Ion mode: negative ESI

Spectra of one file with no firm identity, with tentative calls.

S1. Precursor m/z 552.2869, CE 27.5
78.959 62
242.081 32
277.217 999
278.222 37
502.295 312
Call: A weak lead: LPC 18:3, C26H48NO7P, [M+Cl]-. Confidence 0.60.
Peaks: 277.217 = C18H29O2-

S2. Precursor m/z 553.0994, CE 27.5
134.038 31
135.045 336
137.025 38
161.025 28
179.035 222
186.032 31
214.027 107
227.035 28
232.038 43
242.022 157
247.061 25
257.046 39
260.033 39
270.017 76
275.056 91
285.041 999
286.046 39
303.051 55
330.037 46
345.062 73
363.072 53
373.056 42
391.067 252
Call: Best ion formula, uncertain: C27H21O13-. Confidence 0.83.
Peaks: 135.045 = C8H7O2- | 179.035 = C9H7O4- | 275.056 = C14H11O6- | 285.041 = C15H9O6- | 303.051 = C15H11O7- | 345.062 = C17H13O8- | 363.072 = C17H15O9- | 373.056 = C18H13O9- | 391.067 = C18H15O10-

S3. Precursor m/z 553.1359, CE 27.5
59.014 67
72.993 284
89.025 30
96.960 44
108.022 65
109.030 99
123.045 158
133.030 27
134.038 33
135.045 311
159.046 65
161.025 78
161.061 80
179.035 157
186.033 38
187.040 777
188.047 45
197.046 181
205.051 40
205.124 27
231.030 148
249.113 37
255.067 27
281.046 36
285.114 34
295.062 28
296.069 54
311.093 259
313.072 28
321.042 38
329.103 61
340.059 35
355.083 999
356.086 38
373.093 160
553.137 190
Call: Ion C28H25O12-, likely [M-H]- of C28H26O12; structure open. Confidence 0.81.
Peaks: 59.014 = C2H3O2- | 72.993 = C2HO3- | 109.030 = C6H5O2- | 123.045 = C7H7O2- | 135.045 = C8H7O2- | 159.046 = C10H7O2- | 161.025 = C9H5O3- | 161.061 = C10H9O2- | 179.035 = C9H7O4- | 187.040 = C11H7O3- | 197.046 = C9H9O5- | 205.051 = C11H9O4- | 231.030 = C12H7O5- | 311.093 = C18H15O5- | 329.103 = C18H17O6- | 355.083 = C19H15O7- | 373.093 = C19H17O8- | 553.137 = C28H25O12- (precursor)

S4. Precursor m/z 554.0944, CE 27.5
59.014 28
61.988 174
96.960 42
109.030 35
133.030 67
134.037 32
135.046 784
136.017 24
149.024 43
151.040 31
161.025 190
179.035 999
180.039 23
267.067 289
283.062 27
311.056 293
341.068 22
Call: Formula candidates: C26H20NO13- (92% of fragment height). Assuming C26H20NO13-: fragment formulas: 311.056 C17H11O6-, 267.067 C16H11O4-, 179.035 C9H7O4-, 161.025 C9H5O3-, 149.024 C8H5O3-, 135.046 C8H7O2-, 133.030 C8H5O2-.

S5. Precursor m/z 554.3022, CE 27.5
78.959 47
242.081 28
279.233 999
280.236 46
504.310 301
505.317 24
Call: Likely the lipid LPC 18:2 (C26H50NO7P, [M+Cl]-). Confidence 0.71.
Peaks: 279.233 = C18H31O2-

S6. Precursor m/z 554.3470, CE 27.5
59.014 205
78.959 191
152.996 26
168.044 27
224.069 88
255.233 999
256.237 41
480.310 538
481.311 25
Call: Likely the lipid LPC 16:0 (C24H50NO7P, [M+CH3COO]-). Confidence 0.76.
Peaks: 59.014 = C2H3O2- | 78.959 = O3P- | 224.069 = C7H15NO5P- | 255.233 = C16H31O2- | 480.310 = C23H47NO7P- (loss of C3H6O2)

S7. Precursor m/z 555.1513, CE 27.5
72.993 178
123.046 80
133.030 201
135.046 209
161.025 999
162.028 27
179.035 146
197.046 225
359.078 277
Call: Ion C28H27O12-, likely [M-H]- of C28H28O12; structure open. Confidence 0.86.
Peaks: 72.993 = C2HO3- | 123.046 = C7H7O2- | 133.030 = C8H5O2- | 135.046 = C8H7O2- | 161.025 = C9H5O3- | 179.035 = C9H7O4- | 197.046 = C9H9O5- | 359.078 = C18H15O8-

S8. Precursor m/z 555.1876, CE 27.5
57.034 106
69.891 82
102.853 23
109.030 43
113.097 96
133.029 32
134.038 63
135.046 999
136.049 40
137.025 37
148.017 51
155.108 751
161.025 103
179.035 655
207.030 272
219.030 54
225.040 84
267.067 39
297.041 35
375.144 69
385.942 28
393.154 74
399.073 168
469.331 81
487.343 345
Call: Best ion formula, uncertain: C29H31O11-. Confidence 0.73.
Peaks: 57.034 = C3H5O- | 109.030 = C6H5O2- | 113.097 = C7H13O- | 135.046 = C8H7O2- | 155.108 = C9H15O2- | 161.025 = C9H5O3- | 179.035 = C9H7O4- | 207.030 = C10H7O5- | 219.030 = C11H7O5- | 225.040 = C10H9O6- | 399.073 = C20H15O9-

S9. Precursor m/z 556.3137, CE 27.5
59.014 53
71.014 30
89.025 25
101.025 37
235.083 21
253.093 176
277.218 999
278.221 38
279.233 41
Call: Formula candidates: C28H46NO10- (90% of fragment height). Assuming C28H46NO10-: main product ions: 279.233 C18H31O2-, 277.218 C18H29O2-, 253.093 C9H17O8-, 59.014 C2H3O2-.

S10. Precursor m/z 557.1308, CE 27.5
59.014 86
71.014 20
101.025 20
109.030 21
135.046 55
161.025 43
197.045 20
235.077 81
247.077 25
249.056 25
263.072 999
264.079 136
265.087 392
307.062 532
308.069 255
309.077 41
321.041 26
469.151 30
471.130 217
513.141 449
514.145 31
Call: Best ion formula, uncertain: C27H25O13-. Confidence 0.66.
Peaks: 59.014 = C2H3O2- | 135.046 = C8H7O2- | 161.025 = C9H5O3- | 235.077 = C16H11O2- | 263.072 = C17H11O3- | 264.079 = C17H12O3-• | 265.087 = C17H13O3- | 307.062 = C18H11O5- | 308.069 = C18H12O5-• | 309.077 = C18H13O5- | 471.130 = C24H23O10- (loss of C3H2O3) | 513.141 = C26H25O11- (loss of CO2)

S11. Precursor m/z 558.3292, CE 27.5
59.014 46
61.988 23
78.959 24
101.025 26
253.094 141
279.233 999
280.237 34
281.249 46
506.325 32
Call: Not annotated.

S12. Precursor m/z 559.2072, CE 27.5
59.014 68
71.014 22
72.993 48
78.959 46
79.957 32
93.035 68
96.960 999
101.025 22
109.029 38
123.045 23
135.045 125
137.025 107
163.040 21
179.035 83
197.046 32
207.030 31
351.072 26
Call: Fragments with one fitting formula: 93.035 C6H5O-, 59.014 C2H3O2-. Formula candidates: C23H35N4O10S- (96% of fragment height).

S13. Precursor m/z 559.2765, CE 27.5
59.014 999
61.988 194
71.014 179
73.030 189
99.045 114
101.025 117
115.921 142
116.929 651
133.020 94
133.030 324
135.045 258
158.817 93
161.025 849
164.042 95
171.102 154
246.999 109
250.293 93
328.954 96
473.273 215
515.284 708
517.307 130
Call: Best ion formula, uncertain: C27H43O12-. Confidence 0.64.
Peaks: 59.014 = C2H3O2- | 71.014 = C3H3O2- | 73.030 = C3H5O2- | 99.045 = C5H7O2- | 101.025 = C4H5O3- | 133.030 = C8H5O2- | 135.045 = C8H7O2- | 161.025 = C9H5O3- | 171.102 = C9H15O3-

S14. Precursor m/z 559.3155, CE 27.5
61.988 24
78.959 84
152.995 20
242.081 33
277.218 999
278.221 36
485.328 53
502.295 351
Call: Formula candidates: C27H48N2O8P- (88% of fragment height).

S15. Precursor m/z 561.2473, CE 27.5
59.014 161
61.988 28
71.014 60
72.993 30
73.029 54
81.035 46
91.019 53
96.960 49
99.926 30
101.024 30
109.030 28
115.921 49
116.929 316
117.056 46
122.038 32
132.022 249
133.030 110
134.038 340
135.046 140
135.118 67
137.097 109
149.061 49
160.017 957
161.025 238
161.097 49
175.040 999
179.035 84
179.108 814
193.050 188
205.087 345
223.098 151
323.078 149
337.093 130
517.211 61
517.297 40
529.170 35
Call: Fragments with one fitting formula: 137.097 C9H13O-, 135.118 C10H15-, 73.029 C3H5O2-, 71.014 C3H3O2-, 59.014 C2H3O2-.

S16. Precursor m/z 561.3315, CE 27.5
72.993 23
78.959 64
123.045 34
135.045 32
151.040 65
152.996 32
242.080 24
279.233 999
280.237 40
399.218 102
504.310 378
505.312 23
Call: Best ion formula, uncertain: C27H50N2O8P-. Confidence 0.50.
Ranked candidates for C27H51N2O8P [M-H]-: CCCCCC=CCC=CCCCCCCCC(=O)OCC(COP(=O)(O)OCCN(C)C)OC(=O)NC (in silico), p=0.13 | none of these, p=0.87
Peaks: 78.959 = O3P- | 151.040 = C8H7O3- | 279.233 = C18H31O2- | 399.218 = C24H31O5- | 504.310 = C25H47NO7P- (loss of C2H3NO)
